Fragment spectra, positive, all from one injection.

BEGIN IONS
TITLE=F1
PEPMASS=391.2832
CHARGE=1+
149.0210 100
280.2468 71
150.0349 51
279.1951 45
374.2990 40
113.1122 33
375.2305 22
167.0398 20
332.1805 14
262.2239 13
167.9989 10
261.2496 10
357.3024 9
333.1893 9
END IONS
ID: Tentative composition C24H39O4+. Some main peaks are unassigned, so the spectrum may be mixed. It comes off at 26.9 min.

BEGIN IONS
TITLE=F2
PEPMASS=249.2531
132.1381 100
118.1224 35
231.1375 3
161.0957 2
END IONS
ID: Fragments with one fitting formula: 132.1381 C7H18NO+, 118.1224 C6H16NO+. It comes off at 26.9 min.

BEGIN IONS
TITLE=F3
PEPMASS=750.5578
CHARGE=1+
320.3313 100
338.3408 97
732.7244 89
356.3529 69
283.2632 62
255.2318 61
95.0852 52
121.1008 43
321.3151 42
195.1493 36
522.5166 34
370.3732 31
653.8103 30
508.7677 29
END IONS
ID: Fragments with one fitting formula: 121.1008 C9H13+, 95.0852 C7H11+. It comes off at 26.9 min.

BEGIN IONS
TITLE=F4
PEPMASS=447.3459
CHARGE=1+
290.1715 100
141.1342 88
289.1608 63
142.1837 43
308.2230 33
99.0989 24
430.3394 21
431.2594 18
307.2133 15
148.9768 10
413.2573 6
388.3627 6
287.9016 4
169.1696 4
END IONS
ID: Tentative composition C28H47O4+. A better scan would help confirm this. Some main peaks are unassigned, so the spectrum may be mixed. It comes off at 27.3 min.

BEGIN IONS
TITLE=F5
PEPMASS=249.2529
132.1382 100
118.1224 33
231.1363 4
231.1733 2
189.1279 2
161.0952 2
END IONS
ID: Fragments with one fitting formula: 132.1382 C7H18NO+, 118.1224 C6H16NO+. It comes off at 27.3 min.

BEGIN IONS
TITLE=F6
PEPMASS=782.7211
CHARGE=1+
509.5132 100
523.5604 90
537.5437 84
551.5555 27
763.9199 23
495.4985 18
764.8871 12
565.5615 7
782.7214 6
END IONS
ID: Composition C48H96NO6+; not identified further. A better scan would help confirm this. It comes off at 27.4 min.

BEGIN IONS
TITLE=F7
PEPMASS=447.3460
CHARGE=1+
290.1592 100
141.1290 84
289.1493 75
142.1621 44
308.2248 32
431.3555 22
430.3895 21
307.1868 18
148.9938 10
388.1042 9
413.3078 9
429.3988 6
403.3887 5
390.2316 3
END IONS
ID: Tentative composition C28H47O4+. Some main peaks are unassigned, so the spectrum may be mixed. It comes off at 27.5 min.

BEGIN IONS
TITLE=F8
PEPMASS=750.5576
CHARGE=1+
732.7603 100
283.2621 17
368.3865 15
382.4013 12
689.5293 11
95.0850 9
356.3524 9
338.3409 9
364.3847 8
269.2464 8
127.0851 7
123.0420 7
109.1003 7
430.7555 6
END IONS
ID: Fragments with one fitting formula: 109.1003 C8H13+, 95.0850 C7H11+. It comes off at 27.5 min.

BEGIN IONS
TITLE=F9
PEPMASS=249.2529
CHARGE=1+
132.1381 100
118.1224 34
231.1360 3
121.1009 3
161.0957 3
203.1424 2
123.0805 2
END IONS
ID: Fragments with one fitting formula: 132.1381 C7H18NO+, 118.1224 C6H16NO+. It comes off at 27.7 min.

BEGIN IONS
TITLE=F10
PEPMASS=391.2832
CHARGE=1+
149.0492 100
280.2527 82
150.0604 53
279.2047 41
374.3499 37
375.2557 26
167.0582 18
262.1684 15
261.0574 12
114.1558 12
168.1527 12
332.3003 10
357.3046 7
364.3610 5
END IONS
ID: Tentative composition C24H39O4+. A better scan would help confirm this. Some main peaks are unassigned, so the spectrum may be mixed. It comes off at 27.7 min.

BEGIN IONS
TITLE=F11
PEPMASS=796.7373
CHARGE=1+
523.5418 100 C35H71O2+
551.5706 55
537.5540 29
495.5330 6
509.5522 5
579.6257 3
524.3191 2
END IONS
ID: Tentative composition C49H98NO6+. It comes off at 27.8 min.

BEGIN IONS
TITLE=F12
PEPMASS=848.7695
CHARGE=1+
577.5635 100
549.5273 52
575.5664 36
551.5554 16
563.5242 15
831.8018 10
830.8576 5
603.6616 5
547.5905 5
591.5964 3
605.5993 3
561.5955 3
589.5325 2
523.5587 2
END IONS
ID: Composition C53H102NO6+; not identified further. A better scan would help confirm this. It comes off at 27.9 min.

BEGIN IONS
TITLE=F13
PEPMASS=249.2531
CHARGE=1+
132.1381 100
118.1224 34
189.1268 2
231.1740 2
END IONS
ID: Fragments with one fitting formula: 132.1381 C7H18NO+, 118.1224 C6H16NO+. It comes off at 27.9 min.

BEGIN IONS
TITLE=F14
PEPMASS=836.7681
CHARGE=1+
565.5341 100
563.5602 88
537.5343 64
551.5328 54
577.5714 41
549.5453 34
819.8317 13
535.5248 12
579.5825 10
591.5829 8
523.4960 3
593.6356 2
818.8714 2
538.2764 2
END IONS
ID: Tentative composition C52H102NO6+. A better scan would help confirm this. It comes off at 28.1 min.

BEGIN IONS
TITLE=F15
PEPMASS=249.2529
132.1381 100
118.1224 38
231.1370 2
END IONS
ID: Fragments with one fitting formula: 132.1381 C7H18NO+, 118.1224 C6H16NO+. It comes off at 28.1 min.

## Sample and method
Instrument: LTQ Velos ETD
Method: LC-MS/MS lipidomics positive mode
Run type: blank
Study: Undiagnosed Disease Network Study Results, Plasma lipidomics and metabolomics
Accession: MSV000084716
